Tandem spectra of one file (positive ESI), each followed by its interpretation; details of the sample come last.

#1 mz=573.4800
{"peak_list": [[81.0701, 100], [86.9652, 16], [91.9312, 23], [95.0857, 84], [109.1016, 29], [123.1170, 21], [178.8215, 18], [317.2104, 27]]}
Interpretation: Fragments with one fitting formula: 123.1170 C9H15+, 109.1016 C8H13+, 95.0857 C7H11+, 81.0701 C6H9+. Retention time: 401 s.

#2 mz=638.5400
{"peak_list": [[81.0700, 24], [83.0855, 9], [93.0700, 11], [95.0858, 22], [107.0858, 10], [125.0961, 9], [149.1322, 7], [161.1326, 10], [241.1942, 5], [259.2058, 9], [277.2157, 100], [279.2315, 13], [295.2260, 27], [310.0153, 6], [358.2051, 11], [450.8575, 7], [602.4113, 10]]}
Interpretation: Fragments with one fitting formula: 161.1326 C12H17+, 149.1322 C11H17+, 107.0858 C8H11+, 95.0858 C7H11+, 93.0700 C7H9+, 83.0855 C6H11+, 81.0700 C6H9+. Retention time: 351 s.

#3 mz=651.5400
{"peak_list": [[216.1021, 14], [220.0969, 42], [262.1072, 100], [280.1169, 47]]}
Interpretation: Ion formula probably C39H72NO6+. The selected precursor is its M+1 isotope peak. Retention time: 398 s.

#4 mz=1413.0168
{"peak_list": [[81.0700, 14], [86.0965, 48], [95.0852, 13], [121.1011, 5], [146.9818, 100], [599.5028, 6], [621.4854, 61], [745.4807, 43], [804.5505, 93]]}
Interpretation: Fragments with one fitting formula: 95.0852 C7H11+, 86.0965 C5H12N+, 81.0700 C6H9+. Retention time: 335 s.

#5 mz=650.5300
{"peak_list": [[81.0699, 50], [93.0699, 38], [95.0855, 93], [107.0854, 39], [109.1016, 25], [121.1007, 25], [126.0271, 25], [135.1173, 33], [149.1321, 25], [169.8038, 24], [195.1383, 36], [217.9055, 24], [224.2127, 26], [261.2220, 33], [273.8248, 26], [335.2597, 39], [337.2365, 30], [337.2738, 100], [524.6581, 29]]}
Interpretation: Ion formula probably C39H72NO6+. Retention time: 379 s.
Peak formulas, by exact mass: 337.2738 = C21H37O3+ | 337.2365 = C20H33O4+ | 335.2597 = C21H35O3+ | 261.2220 = C18H29O+ | 195.1383 = C12H19O2+ | 149.1321 = C11H17+ | 135.1173 = C10H15+ | 121.1007 = C9H13+ | 109.1016 = C8H13+ | 107.0854 = C8H11+ | 95.0855 = C7H11+ | 93.0699 = C7H9+ | 81.0699 = C6H9+

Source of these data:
Species: Zea mays, Bacillus subtilis
Instrument: Q-Exactive
Preparation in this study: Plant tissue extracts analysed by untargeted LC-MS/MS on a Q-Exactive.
Sample metadata: time: time point T2; material: seed
Project: Corn Time Laps II
Accession: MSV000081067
